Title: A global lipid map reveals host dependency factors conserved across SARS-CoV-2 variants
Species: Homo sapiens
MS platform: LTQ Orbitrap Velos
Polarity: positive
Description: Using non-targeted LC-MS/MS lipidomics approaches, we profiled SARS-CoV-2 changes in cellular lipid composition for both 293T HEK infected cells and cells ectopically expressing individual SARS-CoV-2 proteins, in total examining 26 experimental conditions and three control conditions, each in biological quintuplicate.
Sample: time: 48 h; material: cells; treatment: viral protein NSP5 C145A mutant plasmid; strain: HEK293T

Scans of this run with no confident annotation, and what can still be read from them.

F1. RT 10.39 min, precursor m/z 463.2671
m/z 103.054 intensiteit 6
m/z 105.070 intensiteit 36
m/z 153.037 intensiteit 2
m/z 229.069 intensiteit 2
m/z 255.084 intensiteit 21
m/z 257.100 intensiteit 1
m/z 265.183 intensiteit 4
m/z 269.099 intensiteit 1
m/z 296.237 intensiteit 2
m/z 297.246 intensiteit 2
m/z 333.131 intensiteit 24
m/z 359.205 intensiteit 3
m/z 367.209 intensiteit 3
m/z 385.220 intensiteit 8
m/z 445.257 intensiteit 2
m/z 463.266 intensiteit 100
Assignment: Neutral losses: C6H6 to 385.220. Fragments with one fitting formula: 105.070 C8H9+, 103.054 C8H7+.

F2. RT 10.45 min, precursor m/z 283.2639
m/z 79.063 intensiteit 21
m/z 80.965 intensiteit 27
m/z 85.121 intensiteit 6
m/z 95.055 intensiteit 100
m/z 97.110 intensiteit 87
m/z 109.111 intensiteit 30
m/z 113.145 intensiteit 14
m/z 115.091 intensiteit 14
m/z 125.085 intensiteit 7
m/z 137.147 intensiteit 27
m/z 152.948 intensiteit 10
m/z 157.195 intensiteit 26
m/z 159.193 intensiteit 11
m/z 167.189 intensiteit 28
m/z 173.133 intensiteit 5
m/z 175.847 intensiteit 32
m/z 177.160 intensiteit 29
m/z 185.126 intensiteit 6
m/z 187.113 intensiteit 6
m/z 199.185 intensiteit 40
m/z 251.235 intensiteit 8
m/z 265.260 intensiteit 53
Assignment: Ion formula probably C18H35O2+. A better scan would help confirm this. Some main peaks are unassigned, so the spectrum may be mixed.

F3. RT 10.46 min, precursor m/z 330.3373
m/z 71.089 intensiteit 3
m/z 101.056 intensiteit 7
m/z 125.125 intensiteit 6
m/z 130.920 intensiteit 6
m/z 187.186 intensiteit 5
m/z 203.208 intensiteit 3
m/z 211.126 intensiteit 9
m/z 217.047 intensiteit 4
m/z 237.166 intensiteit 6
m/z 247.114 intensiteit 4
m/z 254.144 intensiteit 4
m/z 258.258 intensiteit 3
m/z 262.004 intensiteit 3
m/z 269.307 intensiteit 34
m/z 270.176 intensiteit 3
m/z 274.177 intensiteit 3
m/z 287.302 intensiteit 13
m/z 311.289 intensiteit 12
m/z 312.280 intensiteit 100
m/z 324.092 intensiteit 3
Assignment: Ion formula probably C20H44NO2+. Some main peaks are unassigned, so the spectrum may be mixed.

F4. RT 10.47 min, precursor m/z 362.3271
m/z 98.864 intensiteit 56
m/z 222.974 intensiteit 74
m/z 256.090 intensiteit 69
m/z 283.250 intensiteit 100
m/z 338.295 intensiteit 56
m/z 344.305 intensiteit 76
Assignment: Ion formula probably C20H44NO4+. A better scan would help confirm this.

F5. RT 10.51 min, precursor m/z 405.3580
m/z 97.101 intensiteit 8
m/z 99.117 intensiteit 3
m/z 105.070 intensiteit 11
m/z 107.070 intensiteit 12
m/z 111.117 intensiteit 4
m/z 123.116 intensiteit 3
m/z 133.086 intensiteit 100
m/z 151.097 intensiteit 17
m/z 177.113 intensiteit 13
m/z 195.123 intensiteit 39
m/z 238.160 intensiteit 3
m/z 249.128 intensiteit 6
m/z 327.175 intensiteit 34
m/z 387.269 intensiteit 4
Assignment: C23H49O5+; most likely C23H48O5 as [M+H]+. No structure assigned. Likely class: Organooxygen compounds.
Peak assignments: m/z 195.123 C8H19O5+; m/z 151.097 C6H15O4+; m/z 111.117 C8H15+; m/z 107.070 C4H11O3+; m/z 105.070 C8H9+; m/z 97.101 C7H13+
Possible structures for C23H48O5 [M+H]+ (probability): 2-[2-[2-(2-pentadecoxyethoxy)ethoxy]ethoxy]ethanol, CCCCCCCCCCCCCCCOCCOCCOCCOCCO 0.30; none of these 0.70

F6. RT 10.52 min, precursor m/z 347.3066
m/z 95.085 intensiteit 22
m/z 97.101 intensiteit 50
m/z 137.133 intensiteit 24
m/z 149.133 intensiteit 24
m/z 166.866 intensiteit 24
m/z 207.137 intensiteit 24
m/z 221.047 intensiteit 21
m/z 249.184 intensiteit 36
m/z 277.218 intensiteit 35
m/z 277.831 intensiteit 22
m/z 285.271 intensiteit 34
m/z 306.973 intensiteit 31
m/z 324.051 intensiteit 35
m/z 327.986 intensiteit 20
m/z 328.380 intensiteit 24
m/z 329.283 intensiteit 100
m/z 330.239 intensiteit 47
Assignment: Fragments with one fitting formula: 149.133 C11H17+, 97.101 C7H13+, 95.085 C7H11+.

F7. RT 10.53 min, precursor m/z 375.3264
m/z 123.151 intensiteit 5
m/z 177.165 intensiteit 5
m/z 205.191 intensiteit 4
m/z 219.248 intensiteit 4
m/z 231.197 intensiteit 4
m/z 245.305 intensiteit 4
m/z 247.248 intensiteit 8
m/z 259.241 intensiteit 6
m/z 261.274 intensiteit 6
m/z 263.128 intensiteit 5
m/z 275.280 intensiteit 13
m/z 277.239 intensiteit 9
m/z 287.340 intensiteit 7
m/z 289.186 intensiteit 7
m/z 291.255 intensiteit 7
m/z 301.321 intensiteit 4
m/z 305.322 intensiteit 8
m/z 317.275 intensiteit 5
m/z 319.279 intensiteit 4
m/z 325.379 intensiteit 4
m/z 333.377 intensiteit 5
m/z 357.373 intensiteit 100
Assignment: Ion formula C25H43O2+; adduct and structure open. A better scan would help confirm this. Some main peaks are unassigned, so the spectrum may be mixed.

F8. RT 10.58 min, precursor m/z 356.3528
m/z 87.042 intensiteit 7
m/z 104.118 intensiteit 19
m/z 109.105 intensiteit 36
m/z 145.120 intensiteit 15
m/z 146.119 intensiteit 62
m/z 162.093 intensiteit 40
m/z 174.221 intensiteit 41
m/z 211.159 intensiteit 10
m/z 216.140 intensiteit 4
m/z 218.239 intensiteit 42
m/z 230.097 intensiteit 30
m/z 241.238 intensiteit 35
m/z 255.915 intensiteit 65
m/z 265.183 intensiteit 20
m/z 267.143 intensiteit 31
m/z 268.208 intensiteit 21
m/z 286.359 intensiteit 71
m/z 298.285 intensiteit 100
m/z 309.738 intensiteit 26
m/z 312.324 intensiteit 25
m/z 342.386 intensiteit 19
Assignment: Ion formula probably C22H46NO2+. Some main peaks are unassigned, so the spectrum may be mixed.

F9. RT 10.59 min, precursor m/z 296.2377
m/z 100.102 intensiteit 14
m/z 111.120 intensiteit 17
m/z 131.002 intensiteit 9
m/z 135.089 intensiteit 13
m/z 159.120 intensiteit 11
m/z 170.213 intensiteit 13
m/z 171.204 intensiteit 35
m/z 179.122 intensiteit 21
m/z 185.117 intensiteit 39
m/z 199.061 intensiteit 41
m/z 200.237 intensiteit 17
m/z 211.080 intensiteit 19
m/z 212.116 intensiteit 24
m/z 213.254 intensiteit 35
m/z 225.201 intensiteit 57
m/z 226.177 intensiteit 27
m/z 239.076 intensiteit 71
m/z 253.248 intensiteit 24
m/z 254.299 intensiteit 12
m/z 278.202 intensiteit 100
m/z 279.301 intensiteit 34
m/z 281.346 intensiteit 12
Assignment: Ion formula probably C21H30N+. A better scan would help confirm this. Some main peaks are unassigned, so the spectrum may be mixed.

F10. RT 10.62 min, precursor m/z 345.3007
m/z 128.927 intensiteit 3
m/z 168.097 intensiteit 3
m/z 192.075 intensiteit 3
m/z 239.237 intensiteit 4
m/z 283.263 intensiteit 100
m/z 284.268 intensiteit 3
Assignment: Ion formula C20H41O4+; adduct and structure open. A better scan would help confirm this.
Peak assignments: m/z 283.263 C18H35O2+
Possible structures for C20H40O4 [M+H]+ (probability): 2-(2-hydroxyethoxy)ethyl hexadecanoate, CCCCCCCCCCCCCCCC(=O)OCCOCCO 0.25; 14-(1-hydroxyethoxy)-3,3,14-trimethylpentadecanoic acid, CC(O)OC(C)(C)CCCCCCCCCCC(C)(C)CC(=O)O 0.04; none of these 0.71

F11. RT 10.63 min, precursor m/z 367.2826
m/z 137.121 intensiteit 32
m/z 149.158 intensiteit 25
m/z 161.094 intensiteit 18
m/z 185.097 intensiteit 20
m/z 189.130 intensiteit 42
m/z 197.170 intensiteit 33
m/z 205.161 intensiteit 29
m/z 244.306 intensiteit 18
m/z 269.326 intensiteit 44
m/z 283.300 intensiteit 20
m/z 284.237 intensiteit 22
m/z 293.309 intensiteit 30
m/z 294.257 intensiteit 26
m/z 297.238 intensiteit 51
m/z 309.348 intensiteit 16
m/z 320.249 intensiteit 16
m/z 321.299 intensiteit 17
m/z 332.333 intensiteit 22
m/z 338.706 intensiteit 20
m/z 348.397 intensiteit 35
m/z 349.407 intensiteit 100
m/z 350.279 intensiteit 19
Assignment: Ion formula probably C20H40NaO4+. Another ion of the same compound would help confirm this. Some main peaks are unassigned, so the spectrum may be mixed.

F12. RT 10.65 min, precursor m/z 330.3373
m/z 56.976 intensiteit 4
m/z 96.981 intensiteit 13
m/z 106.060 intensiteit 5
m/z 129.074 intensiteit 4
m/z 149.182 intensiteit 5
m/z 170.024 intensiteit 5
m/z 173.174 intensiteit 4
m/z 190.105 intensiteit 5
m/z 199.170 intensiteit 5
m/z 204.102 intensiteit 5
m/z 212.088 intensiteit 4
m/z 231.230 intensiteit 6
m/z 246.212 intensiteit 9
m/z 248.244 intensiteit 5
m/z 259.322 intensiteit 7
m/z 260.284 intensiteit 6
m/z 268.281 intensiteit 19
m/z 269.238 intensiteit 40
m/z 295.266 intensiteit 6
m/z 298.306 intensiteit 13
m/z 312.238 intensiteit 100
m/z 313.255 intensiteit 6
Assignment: Ion formula probably C20H44NO2+. Some main peaks are unassigned, so the spectrum may be mixed.

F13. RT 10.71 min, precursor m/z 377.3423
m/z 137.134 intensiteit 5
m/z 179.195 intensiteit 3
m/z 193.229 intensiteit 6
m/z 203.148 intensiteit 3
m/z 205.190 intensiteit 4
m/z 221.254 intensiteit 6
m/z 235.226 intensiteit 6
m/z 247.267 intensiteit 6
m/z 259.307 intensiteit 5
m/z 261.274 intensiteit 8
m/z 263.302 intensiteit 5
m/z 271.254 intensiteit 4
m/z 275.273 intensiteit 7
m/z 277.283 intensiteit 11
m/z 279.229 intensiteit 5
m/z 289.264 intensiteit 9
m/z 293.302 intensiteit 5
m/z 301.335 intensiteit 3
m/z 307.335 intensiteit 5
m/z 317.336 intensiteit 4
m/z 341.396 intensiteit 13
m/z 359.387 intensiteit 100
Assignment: Ion formula C25H45O2+; adduct and structure open. A better scan would help confirm this. Some main peaks are unassigned, so the spectrum may be mixed.

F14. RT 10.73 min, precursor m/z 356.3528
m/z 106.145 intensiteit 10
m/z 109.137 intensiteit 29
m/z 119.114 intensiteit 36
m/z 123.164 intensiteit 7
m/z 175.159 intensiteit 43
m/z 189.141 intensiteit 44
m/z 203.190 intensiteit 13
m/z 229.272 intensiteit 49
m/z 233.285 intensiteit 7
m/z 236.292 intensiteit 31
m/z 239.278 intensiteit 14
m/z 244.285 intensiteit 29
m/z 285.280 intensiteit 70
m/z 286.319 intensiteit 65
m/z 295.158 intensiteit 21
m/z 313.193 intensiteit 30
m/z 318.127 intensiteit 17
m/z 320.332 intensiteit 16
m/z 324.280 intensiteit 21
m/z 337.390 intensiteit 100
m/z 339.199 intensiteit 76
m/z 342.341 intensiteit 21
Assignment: Ion formula probably C22H46NO2+. Some main peaks are unassigned, so the spectrum may be mixed.

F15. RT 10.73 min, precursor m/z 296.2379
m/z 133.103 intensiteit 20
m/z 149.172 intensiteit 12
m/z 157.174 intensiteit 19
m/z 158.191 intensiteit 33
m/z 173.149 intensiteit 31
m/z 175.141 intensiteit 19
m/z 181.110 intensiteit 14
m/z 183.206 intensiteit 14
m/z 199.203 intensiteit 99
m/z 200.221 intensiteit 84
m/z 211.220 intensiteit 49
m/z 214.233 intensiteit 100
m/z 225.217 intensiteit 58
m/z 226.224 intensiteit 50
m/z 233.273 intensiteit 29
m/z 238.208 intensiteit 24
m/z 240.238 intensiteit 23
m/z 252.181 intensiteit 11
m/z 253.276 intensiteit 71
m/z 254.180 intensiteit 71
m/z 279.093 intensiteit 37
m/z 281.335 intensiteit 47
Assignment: Fragments with one fitting formula: 158.191 C10H24N+.

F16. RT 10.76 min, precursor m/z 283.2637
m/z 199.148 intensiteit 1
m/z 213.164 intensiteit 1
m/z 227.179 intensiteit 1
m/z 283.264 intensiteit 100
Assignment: Ion formula probably C18H35O2+.

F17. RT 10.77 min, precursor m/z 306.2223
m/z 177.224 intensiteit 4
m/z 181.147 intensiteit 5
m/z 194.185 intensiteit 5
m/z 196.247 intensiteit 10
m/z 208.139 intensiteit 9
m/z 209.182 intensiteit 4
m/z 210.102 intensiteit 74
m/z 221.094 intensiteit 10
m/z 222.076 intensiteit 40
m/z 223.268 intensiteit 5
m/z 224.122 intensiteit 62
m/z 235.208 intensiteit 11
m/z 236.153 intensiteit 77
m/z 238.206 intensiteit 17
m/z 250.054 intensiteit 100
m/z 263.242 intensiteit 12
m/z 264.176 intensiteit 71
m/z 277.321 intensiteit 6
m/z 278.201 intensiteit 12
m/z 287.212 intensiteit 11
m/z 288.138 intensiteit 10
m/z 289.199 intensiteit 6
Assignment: Ion formula probably C22H28N+. A better scan would help confirm this. Some main peaks are unassigned, so the spectrum may be mixed.

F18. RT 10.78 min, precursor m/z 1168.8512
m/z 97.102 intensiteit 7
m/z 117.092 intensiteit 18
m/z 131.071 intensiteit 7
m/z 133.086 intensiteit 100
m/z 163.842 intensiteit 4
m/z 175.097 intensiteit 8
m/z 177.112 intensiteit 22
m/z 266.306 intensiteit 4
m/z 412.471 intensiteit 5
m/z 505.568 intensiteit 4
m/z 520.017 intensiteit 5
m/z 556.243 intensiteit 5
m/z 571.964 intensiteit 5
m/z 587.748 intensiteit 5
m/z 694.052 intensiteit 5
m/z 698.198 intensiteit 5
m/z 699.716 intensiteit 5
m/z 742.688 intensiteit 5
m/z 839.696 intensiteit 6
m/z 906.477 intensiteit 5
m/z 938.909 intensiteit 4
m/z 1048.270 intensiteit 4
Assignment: Fragments with one fitting formula: 133.086 C6H13O3+, 131.071 C6H11O3+, 117.092 C6H13O2+, 97.102 C7H13+. Possible markers: 133.086 (polyethylene glycol unit).

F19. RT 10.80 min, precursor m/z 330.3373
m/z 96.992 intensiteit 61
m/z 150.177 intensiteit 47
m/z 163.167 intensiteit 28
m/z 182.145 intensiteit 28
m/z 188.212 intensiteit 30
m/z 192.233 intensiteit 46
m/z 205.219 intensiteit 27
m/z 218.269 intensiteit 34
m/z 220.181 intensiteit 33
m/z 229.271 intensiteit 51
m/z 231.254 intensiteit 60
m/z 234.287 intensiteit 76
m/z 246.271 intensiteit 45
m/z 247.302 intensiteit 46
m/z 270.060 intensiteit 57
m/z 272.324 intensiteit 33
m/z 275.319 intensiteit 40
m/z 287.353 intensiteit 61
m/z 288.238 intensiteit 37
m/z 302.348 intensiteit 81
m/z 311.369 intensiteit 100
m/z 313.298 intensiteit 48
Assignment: Ion formula probably C20H44NO2+. Some main peaks are unassigned, so the spectrum may be mixed.

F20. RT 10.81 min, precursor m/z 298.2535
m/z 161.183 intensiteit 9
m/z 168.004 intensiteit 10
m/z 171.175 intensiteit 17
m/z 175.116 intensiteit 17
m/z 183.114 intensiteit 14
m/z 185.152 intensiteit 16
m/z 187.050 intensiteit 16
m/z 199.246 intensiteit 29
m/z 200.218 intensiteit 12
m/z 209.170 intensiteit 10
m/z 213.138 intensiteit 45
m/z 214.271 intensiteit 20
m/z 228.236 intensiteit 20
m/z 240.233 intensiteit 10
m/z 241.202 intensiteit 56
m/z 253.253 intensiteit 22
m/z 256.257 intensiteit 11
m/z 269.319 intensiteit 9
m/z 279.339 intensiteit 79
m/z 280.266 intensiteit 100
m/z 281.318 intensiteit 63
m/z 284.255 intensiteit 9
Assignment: Unknown.

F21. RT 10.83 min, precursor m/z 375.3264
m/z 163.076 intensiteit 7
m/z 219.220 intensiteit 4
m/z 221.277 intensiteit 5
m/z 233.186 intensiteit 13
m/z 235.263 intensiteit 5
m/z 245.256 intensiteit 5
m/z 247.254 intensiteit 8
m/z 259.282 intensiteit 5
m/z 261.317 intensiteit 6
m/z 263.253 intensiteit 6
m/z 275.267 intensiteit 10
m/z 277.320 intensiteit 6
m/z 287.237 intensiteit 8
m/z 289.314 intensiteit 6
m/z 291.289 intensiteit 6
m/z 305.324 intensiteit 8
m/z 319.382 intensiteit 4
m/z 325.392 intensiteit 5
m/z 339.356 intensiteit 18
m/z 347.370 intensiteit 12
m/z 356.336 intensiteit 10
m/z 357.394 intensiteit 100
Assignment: Ion formula C25H43O2+; adduct and structure open. A better scan would help confirm this. Some main peaks are unassigned, so the spectrum may be mixed.

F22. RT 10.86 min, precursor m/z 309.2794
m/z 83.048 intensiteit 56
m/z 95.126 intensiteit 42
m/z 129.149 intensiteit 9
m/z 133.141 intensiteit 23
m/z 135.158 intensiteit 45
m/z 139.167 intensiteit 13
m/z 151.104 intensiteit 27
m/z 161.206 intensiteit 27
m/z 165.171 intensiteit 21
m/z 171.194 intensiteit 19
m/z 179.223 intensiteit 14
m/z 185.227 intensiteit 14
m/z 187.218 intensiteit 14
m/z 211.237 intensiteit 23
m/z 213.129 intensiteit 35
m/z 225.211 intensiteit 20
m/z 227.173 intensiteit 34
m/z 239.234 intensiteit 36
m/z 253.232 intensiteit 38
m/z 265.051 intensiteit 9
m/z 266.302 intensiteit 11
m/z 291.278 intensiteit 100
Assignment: Ion formula C20H37O2+; adduct and structure open. A better scan would help confirm this. Some main peaks are unassigned, so the spectrum may be mixed.
